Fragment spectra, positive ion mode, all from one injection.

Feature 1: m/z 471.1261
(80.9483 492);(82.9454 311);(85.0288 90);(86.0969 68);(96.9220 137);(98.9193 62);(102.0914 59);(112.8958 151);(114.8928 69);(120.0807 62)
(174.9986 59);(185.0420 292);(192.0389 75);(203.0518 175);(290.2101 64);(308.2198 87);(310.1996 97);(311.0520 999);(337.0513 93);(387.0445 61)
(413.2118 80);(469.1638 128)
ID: The ion is C22H24NaO10+. tR 89 s.

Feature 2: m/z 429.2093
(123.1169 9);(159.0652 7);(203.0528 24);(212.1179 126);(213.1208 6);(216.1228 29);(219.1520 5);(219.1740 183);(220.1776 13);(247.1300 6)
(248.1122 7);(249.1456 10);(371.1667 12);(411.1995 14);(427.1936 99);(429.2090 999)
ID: No confident formula. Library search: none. tR 92 s.

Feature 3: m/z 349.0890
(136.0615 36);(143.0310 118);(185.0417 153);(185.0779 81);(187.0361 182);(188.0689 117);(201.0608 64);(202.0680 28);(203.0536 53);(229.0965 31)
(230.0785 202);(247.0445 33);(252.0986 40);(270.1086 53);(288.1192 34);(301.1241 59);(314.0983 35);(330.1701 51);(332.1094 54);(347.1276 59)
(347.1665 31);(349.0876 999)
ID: Mass differences fit C6H10O5 to 187.0361. Low-mass fragments fit 136.0615 C5H6N5+. No confident formula. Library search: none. tR 92 s.

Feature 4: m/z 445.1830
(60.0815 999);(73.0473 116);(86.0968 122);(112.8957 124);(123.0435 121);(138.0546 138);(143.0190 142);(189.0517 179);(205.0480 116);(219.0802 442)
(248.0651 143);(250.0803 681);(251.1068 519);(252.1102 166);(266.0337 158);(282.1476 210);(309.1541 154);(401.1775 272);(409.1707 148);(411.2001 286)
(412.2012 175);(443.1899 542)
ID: Low-mass fragments fit 138.0546 C7H8NO2+, 86.0968 C5H12N+. No confident formula. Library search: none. tR 92 s.

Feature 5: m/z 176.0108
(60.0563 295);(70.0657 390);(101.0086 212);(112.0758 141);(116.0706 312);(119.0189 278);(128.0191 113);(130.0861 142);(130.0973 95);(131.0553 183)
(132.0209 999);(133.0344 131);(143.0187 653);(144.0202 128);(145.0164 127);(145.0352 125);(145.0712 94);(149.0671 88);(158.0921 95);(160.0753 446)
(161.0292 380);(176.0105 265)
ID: Mass differences fit CO2 to 132.0209. No confident formula. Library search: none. tR 93 s.

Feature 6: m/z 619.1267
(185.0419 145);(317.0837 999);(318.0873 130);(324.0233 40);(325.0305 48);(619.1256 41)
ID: [M+Na]+ of C26H28O16; a weak lead is Quercetin 3-sambubioside, O=c1c(OC2OC(CO)C(O)C(O)C2OC2OCC(O)C(O)C2O)c(-c2ccc(O)c(O)c2)oc2cc(O)cc(O)c12 or something close to it. Class: Flavonoids. (p = 0.52). tR 95 s.
Candidates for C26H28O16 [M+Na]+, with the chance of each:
Quercetin 3-sambubioside, O=c1c(OC2OC(CO)C(O)C(O)C2OC2OCC(O)C(O)C2O)c(-c2ccc(O)c(O)c2)oc2cc(O)cc(O)c12: 0.29
Quercetin-3-O-vicianoside, O=c1c(OC2OC(COC3OCC(O)C(O)C3O)C(O)C(O)C2O)c(-c2ccc(O)c(O)c2)oc2cc(O)cc(O)c12: 0.05
none of these: 0.66
Peak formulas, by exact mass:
185.0419 C6H10NaO5+
317.0837 C11H18NaO9+
619.1256 C26H28NaO16+ precursor

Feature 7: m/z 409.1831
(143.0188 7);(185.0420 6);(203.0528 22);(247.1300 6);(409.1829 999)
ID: Ion C19H30NaO8+, likely [M+Na]+ of C19H30O8; structure open. (p = 0.85). tR 98 s.
Candidates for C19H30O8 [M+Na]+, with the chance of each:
CC(=O)C=CC12OC(CC1(C)C)CC2(C)OC1OC(CO)C(O)C(O)C1O: 0.11
Macarangioside D, CC(C=CC1C(CO)=CC(=O)CC1(C)C)OC1OC(CO)C(O)C(O)C1O: 0.09
CC1=C(O)C(=O)CC(C)(C)C1C=CC(C)OC1OC(CO)C(O)C(O)C1O: 0.07
CC(=O)C=C(O)C1=C(C)CC(OC2OC(CO)C(O)C(O)C2O)CC1(C)C: 0.05
none of these: 0.68
Peak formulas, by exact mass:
143.0188 C2H7O7+
185.0420 C6H10NaO5+
203.0528 C6H12NaO6+
247.1300 C13H20NaO3+ loss of C6H10O5
409.1829 C19H30NaO8+ precursor

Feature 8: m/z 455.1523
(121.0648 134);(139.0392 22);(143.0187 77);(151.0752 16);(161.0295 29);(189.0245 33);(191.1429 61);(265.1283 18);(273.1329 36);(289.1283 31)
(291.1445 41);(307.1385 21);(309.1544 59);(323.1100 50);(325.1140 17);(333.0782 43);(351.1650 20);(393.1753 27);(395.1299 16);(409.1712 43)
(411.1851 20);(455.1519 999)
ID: Best ion formula, uncertain: C19H28NaO11+. (p = 0.74). tR 98 s.
Peak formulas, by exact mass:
121.0648 C8H9O+
139.0392 C7H7O3+
143.0187 C2H7O7+
151.0752 C9H11O2+
189.0245 C3H9O9+
191.1429 C13H19O+
265.1283 C11H21O7+ loss of C8H7NaO4
273.1329 C13H21O6+ loss of C6H7NaO5
289.1283 C13H21O7+ loss of C6H7NaO4
291.1445 C13H23O7+ loss of C6H5NaO4
307.1385 C13H23O8+ loss of C6H5NaO3
309.1544 C13H25O8+ loss of C6H3NaO3
323.1100 C14H20NaO7+ loss of C5H8O4
325.1140 C12H21O10+ loss of C7H7NaO
351.1650 C15H27O9+ loss of C4HNaO2
455.1519 C19H28NaO11+ precursor

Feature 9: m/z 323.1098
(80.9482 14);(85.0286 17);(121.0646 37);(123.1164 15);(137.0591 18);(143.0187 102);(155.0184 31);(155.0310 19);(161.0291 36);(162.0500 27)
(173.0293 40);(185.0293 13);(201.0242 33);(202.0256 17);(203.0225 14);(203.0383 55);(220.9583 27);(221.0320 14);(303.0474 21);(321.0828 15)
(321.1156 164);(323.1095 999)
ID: Best ion formula, uncertain: C14H20NaO7+. tR 100 s.

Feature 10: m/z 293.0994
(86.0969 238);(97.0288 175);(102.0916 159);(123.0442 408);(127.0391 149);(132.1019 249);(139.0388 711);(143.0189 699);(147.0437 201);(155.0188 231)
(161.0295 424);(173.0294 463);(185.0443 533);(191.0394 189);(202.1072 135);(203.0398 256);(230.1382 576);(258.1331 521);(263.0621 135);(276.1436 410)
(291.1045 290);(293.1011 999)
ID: Low-mass fragments fit 139.0388 C7H7O3+, 132.1019 C6H14NO2+, 127.0391 C6H7O3+, 123.0442 C7H7O2+, 102.0916 C5H12NO+, 97.0288 C5H5O2+, 86.0969 C5H12N+. No confident formula. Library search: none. tR 101 s.

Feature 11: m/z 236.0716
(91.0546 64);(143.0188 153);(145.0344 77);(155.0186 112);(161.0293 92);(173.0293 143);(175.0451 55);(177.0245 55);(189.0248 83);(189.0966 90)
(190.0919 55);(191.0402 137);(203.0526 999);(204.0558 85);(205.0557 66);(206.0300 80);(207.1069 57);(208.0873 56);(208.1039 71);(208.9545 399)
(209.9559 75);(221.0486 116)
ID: No confident formula. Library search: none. tR 101 s.

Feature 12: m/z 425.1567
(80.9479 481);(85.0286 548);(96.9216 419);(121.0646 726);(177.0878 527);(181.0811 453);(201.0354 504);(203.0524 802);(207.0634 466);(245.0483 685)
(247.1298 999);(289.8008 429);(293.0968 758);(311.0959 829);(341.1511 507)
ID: Best ion formula, uncertain: C22H26NaO7+. tR 102 s.

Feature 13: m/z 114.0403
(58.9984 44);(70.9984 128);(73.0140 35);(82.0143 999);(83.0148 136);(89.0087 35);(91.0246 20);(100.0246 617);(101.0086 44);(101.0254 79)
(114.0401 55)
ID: Reads as magnesium adduct ion (MgC3H8NO2+). (p = 0.73). tR 103 s.

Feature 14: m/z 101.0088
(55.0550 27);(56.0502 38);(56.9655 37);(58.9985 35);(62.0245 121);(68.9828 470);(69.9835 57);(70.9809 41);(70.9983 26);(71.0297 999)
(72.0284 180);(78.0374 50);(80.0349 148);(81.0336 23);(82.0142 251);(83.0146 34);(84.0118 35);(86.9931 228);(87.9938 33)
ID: Reads as magnesium adduct ion (MgC3H4NNa+). (p = 0.65). tR 103 s.

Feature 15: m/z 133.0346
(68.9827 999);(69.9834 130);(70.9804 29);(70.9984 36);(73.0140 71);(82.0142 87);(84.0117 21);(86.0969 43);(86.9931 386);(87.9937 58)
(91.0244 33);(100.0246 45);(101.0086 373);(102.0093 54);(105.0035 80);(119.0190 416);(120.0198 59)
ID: Reads as magnesium adduct ion (MgC3H9O4+). (p = 0.57). tR 104 s.

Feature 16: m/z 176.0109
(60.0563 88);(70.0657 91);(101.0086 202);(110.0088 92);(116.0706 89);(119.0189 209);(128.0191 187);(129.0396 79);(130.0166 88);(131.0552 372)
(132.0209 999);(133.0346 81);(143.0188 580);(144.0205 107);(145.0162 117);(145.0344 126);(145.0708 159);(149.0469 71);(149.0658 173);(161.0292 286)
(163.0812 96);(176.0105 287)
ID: Mass differences fit CO2 to 132.0209. No confident formula. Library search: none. tR 104 s.

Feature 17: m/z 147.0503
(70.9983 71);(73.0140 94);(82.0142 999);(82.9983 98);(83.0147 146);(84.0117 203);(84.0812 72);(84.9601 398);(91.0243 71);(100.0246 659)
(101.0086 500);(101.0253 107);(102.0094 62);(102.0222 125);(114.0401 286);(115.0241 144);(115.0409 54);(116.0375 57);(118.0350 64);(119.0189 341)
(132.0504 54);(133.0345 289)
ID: Mass differences fit C2H4 to 119.0189, CH4O to 115.0241, C2H6O to 101.0086. No confident formula. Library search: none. tR 104 s.

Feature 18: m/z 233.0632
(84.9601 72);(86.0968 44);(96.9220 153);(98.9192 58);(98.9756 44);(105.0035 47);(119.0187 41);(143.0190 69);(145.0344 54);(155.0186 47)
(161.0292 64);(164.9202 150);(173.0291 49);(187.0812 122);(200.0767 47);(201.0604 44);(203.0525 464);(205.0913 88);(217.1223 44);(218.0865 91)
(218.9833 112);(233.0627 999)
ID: Best ion formula, uncertain: C7H14NaO7+. This spectrum alone may not be enough to confirm it. tR 105 s.

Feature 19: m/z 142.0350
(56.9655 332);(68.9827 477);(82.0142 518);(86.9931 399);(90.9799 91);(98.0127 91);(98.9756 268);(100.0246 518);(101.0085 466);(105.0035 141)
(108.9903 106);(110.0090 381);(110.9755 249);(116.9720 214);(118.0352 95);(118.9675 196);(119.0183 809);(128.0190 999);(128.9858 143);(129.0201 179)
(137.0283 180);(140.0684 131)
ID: Mass differences fit CH4O to 110.0090, C2H2O to 100.0246, C2H4O2 to 82.0142. No confident formula. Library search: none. tR 107 s.

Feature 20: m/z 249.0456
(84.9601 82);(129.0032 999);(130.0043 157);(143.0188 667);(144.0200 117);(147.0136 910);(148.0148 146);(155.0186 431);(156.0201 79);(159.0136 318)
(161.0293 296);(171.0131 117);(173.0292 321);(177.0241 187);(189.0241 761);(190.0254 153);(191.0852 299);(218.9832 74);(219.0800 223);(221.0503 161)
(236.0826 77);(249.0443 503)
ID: Mass differences fit CO to 221.0503, C2H4O2 to 189.0241. No confident formula. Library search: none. tR 108 s.

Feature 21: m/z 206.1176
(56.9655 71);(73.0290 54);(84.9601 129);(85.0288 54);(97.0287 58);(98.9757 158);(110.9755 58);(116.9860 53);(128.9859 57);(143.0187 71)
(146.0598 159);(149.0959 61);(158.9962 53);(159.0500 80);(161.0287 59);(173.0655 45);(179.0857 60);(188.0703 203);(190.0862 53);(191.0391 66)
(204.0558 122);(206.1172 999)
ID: Best ion formula, uncertain: C12H16NO2+. tR 108 s.

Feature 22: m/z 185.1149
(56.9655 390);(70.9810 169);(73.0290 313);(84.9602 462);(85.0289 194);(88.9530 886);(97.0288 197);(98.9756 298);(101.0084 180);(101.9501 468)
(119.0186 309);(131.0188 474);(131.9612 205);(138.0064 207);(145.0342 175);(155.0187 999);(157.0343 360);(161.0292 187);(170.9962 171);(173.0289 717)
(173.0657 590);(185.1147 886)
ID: No confident formula. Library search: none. tR 108 s.

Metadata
Species: Nelumbo nucifera
Mass spectrometer: Q Exactive
Study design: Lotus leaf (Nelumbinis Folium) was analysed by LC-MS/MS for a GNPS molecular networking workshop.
Material: leaf
Method: Q Exactive
Study: Workshop molecular network
